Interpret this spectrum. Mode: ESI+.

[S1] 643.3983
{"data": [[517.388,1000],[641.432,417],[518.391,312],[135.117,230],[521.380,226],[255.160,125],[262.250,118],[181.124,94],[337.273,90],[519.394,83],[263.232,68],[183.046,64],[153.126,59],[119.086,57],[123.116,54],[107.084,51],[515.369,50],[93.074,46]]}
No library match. No formula scored well. Fragments with one fitting formula: 135.117 C10H15+, 123.116 C9H15+, 119.086 C9H11+. It comes off at 545 s.

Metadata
Source given for the study: food metagenome
MS platform: maXis
Preparation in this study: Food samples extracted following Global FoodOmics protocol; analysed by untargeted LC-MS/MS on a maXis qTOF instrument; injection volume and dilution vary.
Material: raw english pea
Method: dilution 1x
Dataset: GFOP - subsets - Qemistree
